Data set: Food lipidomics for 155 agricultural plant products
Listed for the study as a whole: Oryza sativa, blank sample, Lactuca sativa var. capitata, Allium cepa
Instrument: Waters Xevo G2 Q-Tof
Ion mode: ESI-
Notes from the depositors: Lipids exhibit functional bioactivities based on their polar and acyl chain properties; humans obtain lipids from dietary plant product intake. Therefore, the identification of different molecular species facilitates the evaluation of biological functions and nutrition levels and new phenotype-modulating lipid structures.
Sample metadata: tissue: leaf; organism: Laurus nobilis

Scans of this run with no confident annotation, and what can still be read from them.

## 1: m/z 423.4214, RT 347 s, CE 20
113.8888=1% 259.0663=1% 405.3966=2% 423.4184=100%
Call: Ion formula probably C28H55O2-.

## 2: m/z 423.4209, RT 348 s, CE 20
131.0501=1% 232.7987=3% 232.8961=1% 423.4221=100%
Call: Ion formula probably C28H55O2-. This scan alone may not settle the call.

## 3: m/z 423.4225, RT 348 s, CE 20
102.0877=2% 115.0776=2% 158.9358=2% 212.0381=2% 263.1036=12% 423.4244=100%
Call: Ion formula probably C28H55O2-. This scan alone may not settle the call.

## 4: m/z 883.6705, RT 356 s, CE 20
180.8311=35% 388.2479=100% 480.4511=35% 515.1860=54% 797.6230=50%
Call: Tentatively CCCCCC=CCC=CCCCCCCCC(=O)OCC1OC(OC2CCC3(C)C(=CCC4C3CCC3(C)C(C(C)CCC(CC)C(C)C)CCC43)C2)C(O)C(O)C1O or a related isomer (C53H90O7, [M+HCOO]-). This scan alone may not settle the call. Confidence 0.66.
Peak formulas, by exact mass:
797.6230 C50H85O7- (C4H6O2 lost)
Ranked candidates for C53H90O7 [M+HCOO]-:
CCCCCC=CCC=CCCCCCCCC(=O)OCC1OC(OC2CCC3(C)C(=CCC4C3CCC3(C)C(C(C)CCC(CC)C(C)C)CCC43)C2)C(O)C(O)C1O: 0.66
not listed: 0.34

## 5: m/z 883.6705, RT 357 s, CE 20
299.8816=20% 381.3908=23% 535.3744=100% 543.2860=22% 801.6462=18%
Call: Tentatively CCCCCC=CCC=CCCCCCCCC(=O)OCC1OC(OC2CCC3(C)C(=CCC4C3CCC3(C)C(C(C)CCC(CC)C(C)C)CCC43)C2)C(O)C(O)C1O or a related isomer (C53H90O7, [M+HCOO]-). This scan alone may not settle the call. Confidence 0.70.
Peak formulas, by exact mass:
535.3744 C35H51O4-
801.6462 C53H85O5- (CH6O4 lost)
Ranked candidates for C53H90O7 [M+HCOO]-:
CCCCCC=CCC=CCCCCCCCC(=O)OCC1OC(OC2CCC3(C)C(=CCC4C3CCC3(C)C(C(C)CCC(CC)C(C)C)CCC43)C2)C(O)C(O)C1O: 0.70
not listed: 0.30

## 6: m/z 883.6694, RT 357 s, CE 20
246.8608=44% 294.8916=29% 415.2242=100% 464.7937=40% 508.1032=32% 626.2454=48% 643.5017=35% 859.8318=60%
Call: Ion formula probably C54H91O9-. This scan alone may not settle the call.

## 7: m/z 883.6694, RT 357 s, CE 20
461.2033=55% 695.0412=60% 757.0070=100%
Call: Ion formula probably C54H91O9-. This scan alone may not settle the call. Some main peaks are unassigned, so the spectrum may be mixed.

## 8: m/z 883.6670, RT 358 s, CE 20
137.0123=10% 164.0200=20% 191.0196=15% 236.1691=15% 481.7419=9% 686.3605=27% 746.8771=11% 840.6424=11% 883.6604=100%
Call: Ion formula probably C54H91O9-. This scan alone may not settle the call.

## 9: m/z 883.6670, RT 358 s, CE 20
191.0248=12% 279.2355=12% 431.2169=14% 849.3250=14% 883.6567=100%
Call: Ion formula probably C54H91O9-. This scan alone may not settle the call.

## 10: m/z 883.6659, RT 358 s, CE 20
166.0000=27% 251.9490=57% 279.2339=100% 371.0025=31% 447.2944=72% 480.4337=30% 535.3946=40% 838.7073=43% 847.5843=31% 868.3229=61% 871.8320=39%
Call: Likely CCCCCC=CCC=CCCCCCCCC(=O)OCC1OC(OC2CCC3(C)C(=CCC4C3CCC3(C)C(C(C)CCC(CC)C(C)C)CCC43)C2)C(O)C(O)C1O or a close isomer (C53H90O7, [M+HCOO]-).

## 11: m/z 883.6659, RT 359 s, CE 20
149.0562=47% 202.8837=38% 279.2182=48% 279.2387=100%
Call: Ion formula probably C54H91O9-. This scan alone may not settle the call. Some main peaks are unassigned, so the spectrum may be mixed.

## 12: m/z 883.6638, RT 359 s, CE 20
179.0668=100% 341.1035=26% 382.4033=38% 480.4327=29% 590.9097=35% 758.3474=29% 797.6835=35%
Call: Ion formula probably C54H91O9-. This scan alone may not settle the call. Some main peaks are unassigned, so the spectrum may be mixed.

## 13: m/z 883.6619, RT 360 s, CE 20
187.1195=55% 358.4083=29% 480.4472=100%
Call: Ion formula probably C54H91O9-. This scan alone may not settle the call.

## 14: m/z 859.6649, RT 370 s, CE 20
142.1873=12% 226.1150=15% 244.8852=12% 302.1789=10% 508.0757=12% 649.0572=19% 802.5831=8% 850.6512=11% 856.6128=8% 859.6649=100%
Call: Ion formula probably C52H91O9-. This scan alone may not settle the call.

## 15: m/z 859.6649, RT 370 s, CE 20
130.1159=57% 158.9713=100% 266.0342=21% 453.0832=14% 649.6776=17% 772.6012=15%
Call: Ion formula probably C52H91O9-. This scan alone may not settle the call. Some main peaks are unassigned, so the spectrum may be mixed.

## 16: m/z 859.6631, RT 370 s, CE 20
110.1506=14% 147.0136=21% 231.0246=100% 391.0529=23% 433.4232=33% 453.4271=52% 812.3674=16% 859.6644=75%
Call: Ion formula probably C52H91O9-. This scan alone may not settle the call.

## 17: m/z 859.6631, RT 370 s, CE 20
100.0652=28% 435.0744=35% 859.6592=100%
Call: Ion formula probably C52H91O9-. This scan alone may not settle the call.

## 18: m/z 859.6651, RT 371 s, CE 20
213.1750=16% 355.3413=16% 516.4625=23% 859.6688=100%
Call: Ion formula probably C52H91O9-. This scan alone may not settle the call.

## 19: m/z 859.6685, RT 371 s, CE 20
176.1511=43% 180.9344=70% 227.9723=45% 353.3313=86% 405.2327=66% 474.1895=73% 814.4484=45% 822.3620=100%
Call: Ion formula probably C52H91O9-. This scan alone may not settle the call.

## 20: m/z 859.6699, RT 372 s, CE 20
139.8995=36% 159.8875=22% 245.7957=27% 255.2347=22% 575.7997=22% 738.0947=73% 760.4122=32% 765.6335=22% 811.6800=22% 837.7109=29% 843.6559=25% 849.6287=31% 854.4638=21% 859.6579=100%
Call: Ion formula probably C52H91O9-. This scan alone may not settle the call. Some main peaks are unassigned, so the spectrum may be mixed.

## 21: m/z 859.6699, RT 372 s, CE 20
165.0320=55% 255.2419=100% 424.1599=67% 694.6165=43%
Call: Ion formula probably C52H91O9-. This scan alone may not settle the call. Some main peaks are unassigned, so the spectrum may be mixed.

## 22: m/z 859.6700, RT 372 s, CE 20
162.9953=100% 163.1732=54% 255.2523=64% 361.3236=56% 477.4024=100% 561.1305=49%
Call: Ion formula probably C52H91O9-. This scan alone may not settle the call.

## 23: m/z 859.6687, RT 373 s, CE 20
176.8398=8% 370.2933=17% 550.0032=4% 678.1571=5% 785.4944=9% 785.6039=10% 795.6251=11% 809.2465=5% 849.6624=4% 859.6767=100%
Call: Ion formula probably C52H91O9-. This scan alone may not settle the call.

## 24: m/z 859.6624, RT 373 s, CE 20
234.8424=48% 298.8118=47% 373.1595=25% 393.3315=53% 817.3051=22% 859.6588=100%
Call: Ion formula probably C52H91O9-. This scan alone may not settle the call.

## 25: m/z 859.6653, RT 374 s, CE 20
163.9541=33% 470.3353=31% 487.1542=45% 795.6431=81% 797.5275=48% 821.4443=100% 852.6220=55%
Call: Ion formula probably C52H91O9-. This scan alone may not settle the call.

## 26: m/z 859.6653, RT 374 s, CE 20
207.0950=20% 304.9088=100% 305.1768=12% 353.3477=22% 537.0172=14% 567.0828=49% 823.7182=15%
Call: Ion formula probably C52H91O9-. This scan alone may not settle the call. Some main peaks are unassigned, so the spectrum may be mixed.

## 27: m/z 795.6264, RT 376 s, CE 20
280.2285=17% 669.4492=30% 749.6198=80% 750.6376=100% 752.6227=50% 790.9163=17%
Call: Neutral losses: HNCO to 752.6227, CH2O2 to 749.6198.

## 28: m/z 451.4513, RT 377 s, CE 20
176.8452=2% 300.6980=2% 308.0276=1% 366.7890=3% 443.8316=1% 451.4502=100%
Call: Ion formula probably C30H59O2-. This scan alone may not settle the call.

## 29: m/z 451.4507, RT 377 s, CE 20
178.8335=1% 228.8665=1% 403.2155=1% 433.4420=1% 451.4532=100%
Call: Ion formula probably C30H59O2-.
